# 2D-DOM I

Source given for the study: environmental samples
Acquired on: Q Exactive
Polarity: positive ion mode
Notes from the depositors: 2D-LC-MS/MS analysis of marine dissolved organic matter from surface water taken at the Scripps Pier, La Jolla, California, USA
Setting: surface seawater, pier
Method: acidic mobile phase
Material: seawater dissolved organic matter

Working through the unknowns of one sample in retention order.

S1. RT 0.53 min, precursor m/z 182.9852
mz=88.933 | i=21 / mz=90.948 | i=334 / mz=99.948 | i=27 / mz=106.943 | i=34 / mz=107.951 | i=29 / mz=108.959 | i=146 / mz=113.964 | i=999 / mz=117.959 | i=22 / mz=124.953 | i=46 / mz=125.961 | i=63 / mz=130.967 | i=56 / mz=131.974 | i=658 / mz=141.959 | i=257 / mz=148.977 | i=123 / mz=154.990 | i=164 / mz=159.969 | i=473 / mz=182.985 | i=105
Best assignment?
Reads as iron adduct ion (FeC5H7N2O2+). Confidence 0.91.

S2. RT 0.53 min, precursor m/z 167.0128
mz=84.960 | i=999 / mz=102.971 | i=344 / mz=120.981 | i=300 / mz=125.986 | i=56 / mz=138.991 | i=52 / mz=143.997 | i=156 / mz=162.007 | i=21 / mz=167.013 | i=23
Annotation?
Likely inorganic or metal-containing ion. Confidence 0.80.

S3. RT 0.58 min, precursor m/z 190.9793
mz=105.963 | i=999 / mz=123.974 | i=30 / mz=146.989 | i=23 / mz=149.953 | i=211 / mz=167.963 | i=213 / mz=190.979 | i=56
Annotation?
Likely inorganic or metal-containing ion. Confidence 0.80.

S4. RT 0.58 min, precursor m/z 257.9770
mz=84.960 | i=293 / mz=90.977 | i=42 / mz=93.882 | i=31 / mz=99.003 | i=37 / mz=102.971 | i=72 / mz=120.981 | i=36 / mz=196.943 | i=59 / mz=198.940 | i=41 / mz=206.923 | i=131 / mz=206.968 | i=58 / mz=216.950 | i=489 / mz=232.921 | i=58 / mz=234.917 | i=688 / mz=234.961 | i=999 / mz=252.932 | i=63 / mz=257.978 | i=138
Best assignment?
Likely inorganic or metal-containing ion. Confidence 0.80.

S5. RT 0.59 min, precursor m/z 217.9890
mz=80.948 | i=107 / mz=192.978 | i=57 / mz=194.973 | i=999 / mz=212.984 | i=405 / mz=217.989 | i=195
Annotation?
Likely inorganic or metal-containing ion. Confidence 0.80.

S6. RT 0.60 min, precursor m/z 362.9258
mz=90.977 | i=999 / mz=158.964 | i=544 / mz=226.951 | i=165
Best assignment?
Reads as salt cluster ion (C5H5O10Na6+). Confidence 0.94.

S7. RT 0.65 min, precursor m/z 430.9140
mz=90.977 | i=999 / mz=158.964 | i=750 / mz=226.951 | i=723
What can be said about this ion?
Reads as salt cluster ion (C6H6O12Na7+). Confidence 0.84.

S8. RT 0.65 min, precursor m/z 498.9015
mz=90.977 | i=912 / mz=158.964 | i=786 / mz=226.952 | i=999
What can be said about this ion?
Reads as salt cluster ion (C7H3O10F6Na6+). Confidence 0.96.
